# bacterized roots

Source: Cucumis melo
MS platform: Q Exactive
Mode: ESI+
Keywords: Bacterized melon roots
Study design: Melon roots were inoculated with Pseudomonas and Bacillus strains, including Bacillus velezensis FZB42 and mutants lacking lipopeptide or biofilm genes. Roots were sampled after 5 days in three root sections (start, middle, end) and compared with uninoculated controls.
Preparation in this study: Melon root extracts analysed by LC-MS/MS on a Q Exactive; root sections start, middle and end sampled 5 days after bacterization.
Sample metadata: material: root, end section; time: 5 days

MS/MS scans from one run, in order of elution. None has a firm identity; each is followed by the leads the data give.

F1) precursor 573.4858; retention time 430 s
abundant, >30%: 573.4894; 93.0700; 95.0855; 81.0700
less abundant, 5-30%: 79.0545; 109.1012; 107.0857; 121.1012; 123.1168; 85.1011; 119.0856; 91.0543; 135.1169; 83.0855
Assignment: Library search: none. Tentative formulas, best first: C37H65O4+, score 0.31; C32H65N2O6+, score 0.23. Fragments with one fitting formula: 135.1169 C10H15+, 123.1168 C9H15+, 121.1012 C9H13+, 119.0856 C9H11+, 109.1012 C8H13+, 107.0857 C8H11+, 95.0855 C7H11+, 93.0700 C7H9+, 91.0543 C7H7+, 85.1011 C6H13+, 83.0855 C6H11+, 81.0700 C6H9+, 79.0545 C6H7+.

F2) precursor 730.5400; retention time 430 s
abundant, >30%: 573.4882 [C37H65O4+]; 601.5187 [C39H69O4+]; 95.0857 [C7H11+]; 81.0701 [C6H9+]
less abundant, 5-30%: 109.1011 [C8H13+]; 93.0699 [C7H9+]; 169.0265 [C4H10O5P+]; 121.1011 [C9H13+]; 107.0855 [C8H11+]; 83.0858 [C6H11+]; 85.1015 [C6H13+]; 135.1167 [C10H15+]; 79.0545 [C6H7+]; 112.9997 [CH6O4P+]
Assignment: Tentative composition C40H77NO8P+.

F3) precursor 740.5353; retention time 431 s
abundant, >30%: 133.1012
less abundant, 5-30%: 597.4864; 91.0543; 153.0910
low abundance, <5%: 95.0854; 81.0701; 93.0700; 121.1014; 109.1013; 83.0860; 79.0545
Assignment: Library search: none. Formula: undetermined. Fragments with one fitting formula: 133.1012 C10H13+, 91.0543 C7H7+.
